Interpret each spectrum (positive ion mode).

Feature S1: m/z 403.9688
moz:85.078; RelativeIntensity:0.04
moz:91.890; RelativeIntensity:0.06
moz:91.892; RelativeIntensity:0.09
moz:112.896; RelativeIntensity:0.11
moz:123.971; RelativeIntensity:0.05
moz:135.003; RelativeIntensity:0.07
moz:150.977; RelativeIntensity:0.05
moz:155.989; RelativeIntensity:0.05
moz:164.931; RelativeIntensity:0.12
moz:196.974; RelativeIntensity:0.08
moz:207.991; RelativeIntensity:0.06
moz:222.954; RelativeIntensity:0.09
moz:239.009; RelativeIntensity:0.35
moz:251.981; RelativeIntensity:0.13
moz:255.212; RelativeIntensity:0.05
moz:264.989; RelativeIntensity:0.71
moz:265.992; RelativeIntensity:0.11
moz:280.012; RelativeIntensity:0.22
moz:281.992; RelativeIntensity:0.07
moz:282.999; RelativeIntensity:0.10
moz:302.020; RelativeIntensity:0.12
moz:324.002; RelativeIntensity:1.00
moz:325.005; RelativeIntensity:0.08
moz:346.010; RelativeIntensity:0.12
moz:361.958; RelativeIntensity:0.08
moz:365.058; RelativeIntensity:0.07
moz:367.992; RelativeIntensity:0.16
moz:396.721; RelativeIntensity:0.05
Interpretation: Losses from the precursor: HCl to 367.992, HPO3 to 324.002. Formula: undetermined. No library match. RT = 48 s

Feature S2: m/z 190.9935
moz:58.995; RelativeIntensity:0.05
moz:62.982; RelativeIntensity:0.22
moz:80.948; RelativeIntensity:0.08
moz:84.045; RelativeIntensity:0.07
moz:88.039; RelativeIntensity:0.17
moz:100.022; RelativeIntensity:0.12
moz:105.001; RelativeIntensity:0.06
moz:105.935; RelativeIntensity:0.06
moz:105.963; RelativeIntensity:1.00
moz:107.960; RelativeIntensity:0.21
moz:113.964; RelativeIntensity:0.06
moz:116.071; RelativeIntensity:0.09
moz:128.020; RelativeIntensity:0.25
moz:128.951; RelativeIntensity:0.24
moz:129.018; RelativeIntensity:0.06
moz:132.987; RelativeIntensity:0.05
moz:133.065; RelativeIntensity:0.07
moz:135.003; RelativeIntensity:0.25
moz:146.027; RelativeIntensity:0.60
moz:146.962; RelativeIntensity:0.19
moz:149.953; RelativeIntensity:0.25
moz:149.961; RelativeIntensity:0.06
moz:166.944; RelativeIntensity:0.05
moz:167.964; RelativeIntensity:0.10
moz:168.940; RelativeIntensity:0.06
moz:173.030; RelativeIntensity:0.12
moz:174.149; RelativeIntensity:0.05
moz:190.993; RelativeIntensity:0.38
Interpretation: Formula: undetermined. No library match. RT = 49 s

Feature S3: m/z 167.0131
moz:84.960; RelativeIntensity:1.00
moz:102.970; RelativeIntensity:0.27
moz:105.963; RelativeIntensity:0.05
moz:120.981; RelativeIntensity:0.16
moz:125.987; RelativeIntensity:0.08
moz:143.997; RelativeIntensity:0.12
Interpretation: Reads as inorganic or metal-containing ion. RT = 49 s

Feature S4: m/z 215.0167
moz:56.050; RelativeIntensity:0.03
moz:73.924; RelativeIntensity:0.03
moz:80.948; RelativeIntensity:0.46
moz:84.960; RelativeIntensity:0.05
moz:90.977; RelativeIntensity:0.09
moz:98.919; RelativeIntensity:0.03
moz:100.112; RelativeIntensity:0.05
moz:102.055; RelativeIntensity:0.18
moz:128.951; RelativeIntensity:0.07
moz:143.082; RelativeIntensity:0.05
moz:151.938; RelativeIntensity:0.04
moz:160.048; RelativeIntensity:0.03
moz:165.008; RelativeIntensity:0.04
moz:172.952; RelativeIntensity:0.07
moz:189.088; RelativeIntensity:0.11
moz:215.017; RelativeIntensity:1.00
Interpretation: Best ion formula, uncertain: C6H8NaO7+. This scan alone may not settle the call. RT = 50 s

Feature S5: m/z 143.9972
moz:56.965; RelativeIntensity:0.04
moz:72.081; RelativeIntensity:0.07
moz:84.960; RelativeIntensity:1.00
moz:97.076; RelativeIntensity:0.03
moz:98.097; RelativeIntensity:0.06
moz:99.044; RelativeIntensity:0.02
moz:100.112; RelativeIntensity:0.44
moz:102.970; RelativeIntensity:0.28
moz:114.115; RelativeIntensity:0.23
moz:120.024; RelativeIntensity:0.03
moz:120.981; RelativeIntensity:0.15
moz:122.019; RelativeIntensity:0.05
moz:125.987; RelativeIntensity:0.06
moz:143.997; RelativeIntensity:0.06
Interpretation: Formula: undetermined. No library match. RT = 50 s

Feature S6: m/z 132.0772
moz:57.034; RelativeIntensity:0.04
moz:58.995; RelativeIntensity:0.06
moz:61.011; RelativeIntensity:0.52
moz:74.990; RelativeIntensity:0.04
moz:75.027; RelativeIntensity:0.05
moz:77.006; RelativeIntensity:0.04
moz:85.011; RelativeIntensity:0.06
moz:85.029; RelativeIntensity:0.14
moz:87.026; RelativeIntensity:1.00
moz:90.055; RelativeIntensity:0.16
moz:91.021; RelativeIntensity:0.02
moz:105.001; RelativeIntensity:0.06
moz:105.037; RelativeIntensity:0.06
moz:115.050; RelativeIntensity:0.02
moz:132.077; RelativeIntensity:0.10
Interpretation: The ion is C4H10N3O2+. Much of the strong signal is not assigned to this ion. RT = 51 s

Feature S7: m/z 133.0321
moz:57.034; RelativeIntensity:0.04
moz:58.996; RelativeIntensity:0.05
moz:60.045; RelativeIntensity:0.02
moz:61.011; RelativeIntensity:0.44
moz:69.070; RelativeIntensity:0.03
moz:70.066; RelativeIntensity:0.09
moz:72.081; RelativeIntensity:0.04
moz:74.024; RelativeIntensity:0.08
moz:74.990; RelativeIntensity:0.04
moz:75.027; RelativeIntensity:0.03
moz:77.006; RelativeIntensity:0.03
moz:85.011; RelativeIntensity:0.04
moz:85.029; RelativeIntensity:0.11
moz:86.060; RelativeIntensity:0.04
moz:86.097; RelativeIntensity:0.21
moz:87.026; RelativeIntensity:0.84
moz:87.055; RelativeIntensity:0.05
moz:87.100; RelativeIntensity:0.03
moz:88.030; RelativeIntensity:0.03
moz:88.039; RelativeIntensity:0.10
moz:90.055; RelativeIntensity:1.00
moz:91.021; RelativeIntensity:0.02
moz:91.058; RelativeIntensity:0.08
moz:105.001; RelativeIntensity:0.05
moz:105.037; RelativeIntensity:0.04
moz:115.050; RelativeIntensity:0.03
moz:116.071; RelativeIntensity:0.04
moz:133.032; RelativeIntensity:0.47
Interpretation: Losses from the precursor: CH2O2 to 87.026, CH4S to 85.029. By mass alone: 87.055 C3H7N2O+, 85.029 C4H5O2+. Formula: undetermined. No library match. RT = 52 s

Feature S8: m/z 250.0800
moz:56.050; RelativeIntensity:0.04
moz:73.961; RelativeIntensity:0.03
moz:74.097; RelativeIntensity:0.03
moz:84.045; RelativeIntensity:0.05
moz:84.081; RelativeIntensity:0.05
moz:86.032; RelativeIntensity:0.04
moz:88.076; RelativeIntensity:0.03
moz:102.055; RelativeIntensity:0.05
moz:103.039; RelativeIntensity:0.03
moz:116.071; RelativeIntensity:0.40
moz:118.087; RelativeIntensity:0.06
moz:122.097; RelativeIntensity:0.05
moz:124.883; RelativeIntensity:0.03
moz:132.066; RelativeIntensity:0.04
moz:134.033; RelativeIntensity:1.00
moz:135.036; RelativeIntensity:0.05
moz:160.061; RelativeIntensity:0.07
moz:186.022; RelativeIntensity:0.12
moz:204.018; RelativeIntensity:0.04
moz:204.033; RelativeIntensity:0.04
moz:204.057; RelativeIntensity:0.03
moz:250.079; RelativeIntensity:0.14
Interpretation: Tentatively Deoxycytidine, N=c1ccn(C2CC(O)C(CO)O2)c(O)n1 (C9H13N3O4, [M+Na]+). RT = 52 s.
Chance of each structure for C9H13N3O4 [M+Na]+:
  Deoxycytidine, N=c1ccn(C2CC(O)C(CO)O2)c(O)n1 (0.54)
  CC1OC(n2ccc(N)nc2=O)C(O)C1O (0.08)
  Pentopyranine-C, N=c1ccn(C2OCC(O)CC2O)c(O)n1 (0.04)
  something else (0.34)
Peak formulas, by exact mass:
  250.079 = precursor
  160.061 = C6H10NO4+ (C3H3N2Na lost)
  134.033 = C4H5N3NaO+
  132.066 = C5H10NO3+
  122.097 = C8H12N+
  118.087 = C5H12NO2+
  116.071 = C5H10NO2+
  102.055 = C4H8NO2+
  84.081 = C5H10N+
  84.045 = C4H6NO+
  56.050 = C3H6N+

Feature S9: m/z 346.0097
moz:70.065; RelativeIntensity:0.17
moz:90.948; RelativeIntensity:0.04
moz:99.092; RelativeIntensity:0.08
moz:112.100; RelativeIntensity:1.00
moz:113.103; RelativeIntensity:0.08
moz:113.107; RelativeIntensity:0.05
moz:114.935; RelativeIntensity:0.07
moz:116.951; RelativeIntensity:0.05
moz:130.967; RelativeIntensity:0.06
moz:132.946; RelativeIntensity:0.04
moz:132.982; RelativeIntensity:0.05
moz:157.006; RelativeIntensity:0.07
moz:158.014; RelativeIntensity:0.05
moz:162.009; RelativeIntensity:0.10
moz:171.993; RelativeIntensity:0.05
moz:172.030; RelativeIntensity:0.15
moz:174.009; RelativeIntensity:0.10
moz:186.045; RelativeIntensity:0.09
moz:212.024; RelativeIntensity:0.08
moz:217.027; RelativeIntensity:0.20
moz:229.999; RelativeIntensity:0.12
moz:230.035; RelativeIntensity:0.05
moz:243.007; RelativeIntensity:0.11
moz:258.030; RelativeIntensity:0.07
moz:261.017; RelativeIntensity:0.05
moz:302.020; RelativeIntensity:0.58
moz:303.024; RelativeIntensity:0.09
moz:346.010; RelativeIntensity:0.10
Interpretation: Losses from the precursor: CO2 to 302.020. By mass alone: 113.107 C6H13N2+, 99.092 C5H11N2+, 70.065 C4H8N+. Often a marker: 70.065 (proline immonium); isomers are possible. Formula: undetermined. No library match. RT = 55 s

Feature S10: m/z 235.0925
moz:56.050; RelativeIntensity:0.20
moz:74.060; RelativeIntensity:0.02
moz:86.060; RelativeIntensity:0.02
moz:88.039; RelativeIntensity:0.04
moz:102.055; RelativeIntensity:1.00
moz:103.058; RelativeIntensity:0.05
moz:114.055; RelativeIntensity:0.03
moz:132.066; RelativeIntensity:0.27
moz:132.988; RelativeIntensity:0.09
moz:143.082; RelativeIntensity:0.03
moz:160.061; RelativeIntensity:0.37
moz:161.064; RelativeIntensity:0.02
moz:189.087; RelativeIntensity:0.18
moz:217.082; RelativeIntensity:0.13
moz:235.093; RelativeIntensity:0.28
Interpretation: Likely Ethylenediaminetriacetic acid, O=C(O)CNCCN(CC(=O)O)CC(=O)O (C8H14N2O6, [M+H]+). Likely class: Carboxylic acids and derivatives. RT = 55 s.
Chance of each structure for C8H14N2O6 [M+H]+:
  Ethylenediaminetriacetic acid, O=C(O)CNCCN(CC(=O)O)CC(=O)O (0.71)
  something else (0.29)
Peak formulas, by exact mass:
  235.093 = precursor
  217.082 = C8H13N2O5+ (H2O lost)
  189.087 = C7H13N2O4+ (CH2O2 lost)
  160.061 = C6H10NO4+ (piece *CCN(CC(=O)O)CC(=O)O)
  132.988 = C2HN2O5+
  132.066 = C5H10NO3+
  102.055 = C4H8NO2+ (piece *CCNCC(=O)O)
  56.050 = C3H6N+

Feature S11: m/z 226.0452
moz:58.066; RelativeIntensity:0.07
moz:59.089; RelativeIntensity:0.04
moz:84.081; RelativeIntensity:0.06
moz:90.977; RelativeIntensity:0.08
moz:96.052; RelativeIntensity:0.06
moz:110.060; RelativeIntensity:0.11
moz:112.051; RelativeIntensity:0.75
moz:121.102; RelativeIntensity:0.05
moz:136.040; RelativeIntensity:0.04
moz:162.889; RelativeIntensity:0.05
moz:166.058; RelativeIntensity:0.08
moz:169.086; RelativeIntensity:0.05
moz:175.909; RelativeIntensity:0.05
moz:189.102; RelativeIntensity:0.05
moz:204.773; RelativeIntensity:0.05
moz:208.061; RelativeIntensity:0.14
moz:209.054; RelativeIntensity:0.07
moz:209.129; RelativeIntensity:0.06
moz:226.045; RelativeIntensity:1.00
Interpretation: By mass alone: 112.051 C4H6N3O+. Formula: undetermined. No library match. RT = 57 s

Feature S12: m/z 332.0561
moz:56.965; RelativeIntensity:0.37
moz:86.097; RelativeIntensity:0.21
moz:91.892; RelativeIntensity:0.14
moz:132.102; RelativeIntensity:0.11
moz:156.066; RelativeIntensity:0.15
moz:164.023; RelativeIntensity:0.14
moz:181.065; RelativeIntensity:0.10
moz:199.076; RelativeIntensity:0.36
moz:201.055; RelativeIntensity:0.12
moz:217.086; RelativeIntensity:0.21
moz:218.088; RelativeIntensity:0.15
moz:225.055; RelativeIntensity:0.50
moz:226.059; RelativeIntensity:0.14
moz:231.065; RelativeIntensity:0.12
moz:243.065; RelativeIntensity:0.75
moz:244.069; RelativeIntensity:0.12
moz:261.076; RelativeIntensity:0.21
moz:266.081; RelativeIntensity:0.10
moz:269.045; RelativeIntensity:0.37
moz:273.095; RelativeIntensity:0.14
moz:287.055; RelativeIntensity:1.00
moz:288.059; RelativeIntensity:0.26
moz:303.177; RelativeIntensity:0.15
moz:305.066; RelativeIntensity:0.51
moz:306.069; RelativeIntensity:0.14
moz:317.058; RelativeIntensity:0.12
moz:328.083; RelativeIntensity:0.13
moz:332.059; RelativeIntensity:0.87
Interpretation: By mass alone: 156.066 C7H10NO3+, 86.097 C5H12N+. Often a marker: 86.097 (leucine or isoleucine immonium); isomers are possible. Formula: undetermined. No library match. RT = 57 s

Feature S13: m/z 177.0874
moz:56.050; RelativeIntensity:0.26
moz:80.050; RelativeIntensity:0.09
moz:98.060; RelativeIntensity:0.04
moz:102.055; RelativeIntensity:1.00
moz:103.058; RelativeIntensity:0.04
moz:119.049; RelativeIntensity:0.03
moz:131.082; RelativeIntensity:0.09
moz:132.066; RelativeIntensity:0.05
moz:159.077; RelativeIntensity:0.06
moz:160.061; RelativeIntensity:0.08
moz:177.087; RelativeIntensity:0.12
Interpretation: Likely Ethylenediaminediacetic acid, O=C(O)CNCCNCC(=O)O (C6H12N2O4, [M+H]+). Likely class: Carboxylic acids and derivatives. RT = 58 s.
Chance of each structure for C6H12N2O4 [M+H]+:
  Ethylenediaminediacetic acid, O=C(O)CNCCNCC(=O)O (0.72)
  2-[2-aminoethyl(carboxymethyl)amino]acetic acid, NCCN(CC(=O)O)CC(=O)O (0.11)
  something else (0.17)
Peak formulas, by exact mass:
  177.087 = precursor
  160.061 = C6H10NO4+ (NH3 lost)
  159.077 = C6H11N2O3+ (H2O lost)
  132.066 = C5H10NO3+ (CH3NO lost)
  131.082 = C5H11N2O2+ (CH2O2 lost)
  102.055 = C4H8NO2+ (piece *CCNCC(=O)O)
  98.060 = C5H8NO+ (CH5NO3 lost)
  80.050 = C5H6N+ (CH7NO4 lost)
  56.050 = C3H6N+

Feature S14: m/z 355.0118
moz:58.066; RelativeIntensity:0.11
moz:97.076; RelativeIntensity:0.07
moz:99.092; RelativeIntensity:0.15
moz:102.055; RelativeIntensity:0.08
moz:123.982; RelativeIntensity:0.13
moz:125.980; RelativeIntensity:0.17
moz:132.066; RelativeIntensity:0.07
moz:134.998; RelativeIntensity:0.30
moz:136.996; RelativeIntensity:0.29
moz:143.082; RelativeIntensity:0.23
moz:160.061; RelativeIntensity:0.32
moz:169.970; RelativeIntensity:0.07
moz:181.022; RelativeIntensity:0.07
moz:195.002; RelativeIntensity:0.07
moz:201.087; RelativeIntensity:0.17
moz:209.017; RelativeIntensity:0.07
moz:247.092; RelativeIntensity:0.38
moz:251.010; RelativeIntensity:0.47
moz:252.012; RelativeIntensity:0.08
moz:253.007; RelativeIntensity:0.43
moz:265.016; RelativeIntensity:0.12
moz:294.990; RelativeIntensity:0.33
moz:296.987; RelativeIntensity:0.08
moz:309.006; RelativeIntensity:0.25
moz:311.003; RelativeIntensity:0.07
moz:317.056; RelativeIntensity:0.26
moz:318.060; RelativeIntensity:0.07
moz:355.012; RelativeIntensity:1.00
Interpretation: Losses from the precursor: CH2O2 to 309.006, C2H4O2 to 294.990. By mass alone: 143.082 C6H11N2O2+, 132.066 C5H10NO3+, 102.055 C4H8NO2+, 99.092 C5H11N2+, 97.076 C5H9N2+, 58.066 C3H8N+. Formula: undetermined. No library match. RT = 59 s

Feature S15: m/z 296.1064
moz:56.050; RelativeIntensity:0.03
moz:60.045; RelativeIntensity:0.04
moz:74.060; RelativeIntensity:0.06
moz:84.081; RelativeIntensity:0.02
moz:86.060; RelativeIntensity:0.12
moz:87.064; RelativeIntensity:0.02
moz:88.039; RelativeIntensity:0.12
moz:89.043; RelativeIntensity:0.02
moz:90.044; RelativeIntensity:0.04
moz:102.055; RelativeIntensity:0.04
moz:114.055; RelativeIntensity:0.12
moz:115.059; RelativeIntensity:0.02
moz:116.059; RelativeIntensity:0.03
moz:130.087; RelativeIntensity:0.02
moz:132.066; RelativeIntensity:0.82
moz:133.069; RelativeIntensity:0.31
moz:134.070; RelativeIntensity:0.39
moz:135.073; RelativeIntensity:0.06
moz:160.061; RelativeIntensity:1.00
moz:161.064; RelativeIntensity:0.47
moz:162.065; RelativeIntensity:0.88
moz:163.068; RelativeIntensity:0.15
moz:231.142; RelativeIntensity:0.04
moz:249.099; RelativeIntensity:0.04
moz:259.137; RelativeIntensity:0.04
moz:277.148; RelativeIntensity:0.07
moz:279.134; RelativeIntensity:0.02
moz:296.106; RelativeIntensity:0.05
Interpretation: By mass alone: 132.066 C5H10NO3+, 114.055 C5H8NO2+, 88.039 C3H6NO2+, 86.060 C4H8NO+, 74.060 C3H8NO+. Formula: undetermined. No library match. RT = 59 s

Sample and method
Species: Rattus norvegicus
Instrument: Q Exactive
Sex: female
Study: Nicotine Feeding Response Metabolomics
